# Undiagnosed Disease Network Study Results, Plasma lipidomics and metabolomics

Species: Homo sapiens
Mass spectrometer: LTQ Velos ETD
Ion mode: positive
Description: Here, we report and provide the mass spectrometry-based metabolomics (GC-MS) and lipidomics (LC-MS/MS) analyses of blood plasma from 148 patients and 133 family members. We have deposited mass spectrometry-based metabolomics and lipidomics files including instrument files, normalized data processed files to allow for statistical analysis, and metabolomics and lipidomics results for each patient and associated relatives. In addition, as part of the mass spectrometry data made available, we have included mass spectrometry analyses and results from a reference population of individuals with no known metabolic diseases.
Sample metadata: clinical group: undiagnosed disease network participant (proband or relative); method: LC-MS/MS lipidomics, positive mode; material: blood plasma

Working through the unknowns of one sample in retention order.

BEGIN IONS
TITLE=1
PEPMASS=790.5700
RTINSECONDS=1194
146.9819 16 C2H5NaO4P+
585.5250 17 C39H69O3+
607.5065 39
731.4996 100 C41H73NaO7P+ (loss of C3H9N)
790.5726 16 C44H82NNaO7P+ (precursor)
END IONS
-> Ion C44H82NNaO7P+, likely [M+Na]+ of C44H82NO7P; structure open.

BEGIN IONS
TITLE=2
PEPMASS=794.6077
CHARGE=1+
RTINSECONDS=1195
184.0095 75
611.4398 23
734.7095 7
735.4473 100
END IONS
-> Tentative composition C46H85NO7P+. This scan alone may not settle the call. Some main peaks are unassigned, so the spectrum may be mixed.

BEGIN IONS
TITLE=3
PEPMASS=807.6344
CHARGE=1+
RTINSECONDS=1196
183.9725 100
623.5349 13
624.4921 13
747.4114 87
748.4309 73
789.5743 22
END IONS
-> Tentative composition C47H88N2O6P+. This scan alone may not settle the call. Some main peaks are unassigned, so the spectrum may be mixed.

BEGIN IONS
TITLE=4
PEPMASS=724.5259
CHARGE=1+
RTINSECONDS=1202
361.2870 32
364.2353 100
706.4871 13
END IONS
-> Tentative composition C41H75NO7P+. This scan alone may not settle the call.

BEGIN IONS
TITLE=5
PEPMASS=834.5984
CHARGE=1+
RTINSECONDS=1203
184.0013 100 C3H7NO6P+
774.4495 22
775.4294 14
END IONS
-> Ion C48H85NO8P+, likely [M+H]+ of C48H84NO8P; structure open. This scan alone may not settle the call.

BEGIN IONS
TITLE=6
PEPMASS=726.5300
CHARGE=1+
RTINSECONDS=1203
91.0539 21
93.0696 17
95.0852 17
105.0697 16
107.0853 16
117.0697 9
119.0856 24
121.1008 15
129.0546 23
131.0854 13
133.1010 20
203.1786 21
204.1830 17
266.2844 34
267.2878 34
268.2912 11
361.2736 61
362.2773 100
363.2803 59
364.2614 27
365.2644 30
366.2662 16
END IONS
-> By mass alone: 133.1010 C10H13+, 131.0854 C10H11+, 129.0546 C6H9O3+, 121.1008 C9H13+, 119.0856 C9H11+, 117.0697 C9H9+, 107.0853 C8H11+, 105.0697 C8H9+, 95.0852 C7H11+, 93.0696 C7H9+, 91.0539 C7H7+. Often a marker: 91.0539 (benzyl or tropylium); isomers are possible.

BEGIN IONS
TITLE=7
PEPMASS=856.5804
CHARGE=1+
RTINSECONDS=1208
146.9818 38 C2H5NaO4P+
513.2375 5 C27H39NaO6P+
651.5345 21
673.5161 100
797.5092 14 C45H75NaO8P+ (loss of C3H9N)
END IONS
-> Tentatively the lipid PC 40:6 (C48H84NO8P, [M+Na]+).

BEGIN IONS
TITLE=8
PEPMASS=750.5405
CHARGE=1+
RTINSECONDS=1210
361.2616 26 C22H35NO3+•
364.2254 86 C17H35NO5P+
387.2776 43 C24H37NO3+•
390.2466 100
609.4905 8
732.4933 23
END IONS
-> Tentatively the lipid PE 38:4 (C43H78NO8P, [M+H-H2O]+). This scan alone may not settle the call.

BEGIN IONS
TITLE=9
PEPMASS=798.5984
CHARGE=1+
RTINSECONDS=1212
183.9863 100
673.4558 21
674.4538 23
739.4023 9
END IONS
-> The ion is C45H85NO8P+. This scan alone may not settle the call.

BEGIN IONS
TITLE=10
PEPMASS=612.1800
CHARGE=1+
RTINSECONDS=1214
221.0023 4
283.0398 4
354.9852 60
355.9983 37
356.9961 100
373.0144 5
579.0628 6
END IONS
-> Tentative formulas, best first: C25H36NNaO13P+ 0.21.

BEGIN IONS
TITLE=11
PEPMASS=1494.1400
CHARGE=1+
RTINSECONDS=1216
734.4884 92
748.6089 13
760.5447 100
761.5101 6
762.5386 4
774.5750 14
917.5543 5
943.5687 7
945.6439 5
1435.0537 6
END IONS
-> Tentative composition C80H164N2NaO16P2+. Another ion of the same compound would help confirm this. Some main peaks are unassigned, so the spectrum may be mixed.

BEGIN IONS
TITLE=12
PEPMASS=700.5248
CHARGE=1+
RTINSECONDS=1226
337.2104 29
364.1794 100 C20H29O4P+•
682.4330 12
END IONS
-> Tentative composition C39H75NO7P+. This scan alone may not settle the call.

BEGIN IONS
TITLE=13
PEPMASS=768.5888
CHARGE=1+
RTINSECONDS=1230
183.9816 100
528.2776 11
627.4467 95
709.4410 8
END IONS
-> Tentative composition C44H83NO7P+. This scan alone may not settle the call. Some main peaks are unassigned, so the spectrum may be mixed.

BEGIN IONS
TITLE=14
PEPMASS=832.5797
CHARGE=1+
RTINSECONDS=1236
146.9818 40 C2H5NaO4P+
341.3050 7 C21H41O3+
489.2382 4 C25H39NaO6P+
627.5350 16 C41H71O4+
649.5172 100
773.5096 19 C43H75NaO8P+ (loss of C3H9N)
832.5838 5 C46H84NNaO8P+ (precursor)
END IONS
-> Tentatively the lipid PC 38:4 (C46H84NO8P, [M+Na]+).

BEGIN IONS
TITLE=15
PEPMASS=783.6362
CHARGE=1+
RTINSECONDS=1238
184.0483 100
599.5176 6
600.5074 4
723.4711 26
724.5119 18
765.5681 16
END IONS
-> Tentative composition C45H88N2O6P+. This scan alone may not settle the call.

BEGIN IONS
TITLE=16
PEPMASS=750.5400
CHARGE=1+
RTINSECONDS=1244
131.0855 4 C10H11+
184.0732 100 C5H15NO4P+
185.0769 22
186.0777 7
294.3154 6 C20H40N+
359.2579 25 C23H35O3+
392.2925 9 C20H43NO4P+
END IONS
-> Tentative composition C43H77NO7P+.

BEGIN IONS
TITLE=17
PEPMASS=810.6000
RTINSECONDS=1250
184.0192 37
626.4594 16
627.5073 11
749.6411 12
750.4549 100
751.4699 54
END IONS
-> Tentative composition C46H85NO8P+. This scan alone may not settle the call. Some main peaks are unassigned, so the spectrum may be mixed.

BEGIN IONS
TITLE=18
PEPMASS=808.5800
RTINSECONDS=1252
146.9818 63 C2H5NaO4P+
603.5341 29
625.5165 100
749.5092 58 C41H75NaO8P+ (loss of C3H9N)
808.5837 33 C44H84NNaO8P+ (precursor)
END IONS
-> Tentative composition C44H84NNaO8P+.

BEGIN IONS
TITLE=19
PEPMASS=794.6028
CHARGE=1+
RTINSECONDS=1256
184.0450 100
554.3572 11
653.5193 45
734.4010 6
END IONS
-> Tentative composition C46H85NO7P+. This scan alone may not settle the call.

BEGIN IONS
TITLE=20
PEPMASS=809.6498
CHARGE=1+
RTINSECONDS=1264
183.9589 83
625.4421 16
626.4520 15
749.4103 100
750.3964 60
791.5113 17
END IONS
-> Tentative composition C47H90N2O6P+. This scan alone may not settle the call. Some main peaks are unassigned, so the spectrum may be mixed.

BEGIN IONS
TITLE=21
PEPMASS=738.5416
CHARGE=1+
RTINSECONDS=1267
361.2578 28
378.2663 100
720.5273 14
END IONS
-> Tentative composition C42H77NO7P+.

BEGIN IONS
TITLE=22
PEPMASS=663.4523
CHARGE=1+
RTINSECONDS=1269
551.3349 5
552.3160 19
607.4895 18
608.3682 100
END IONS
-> The ion is C42H64O4P+. This scan alone may not settle the call. Some main peaks are unassigned, so the spectrum may be mixed.
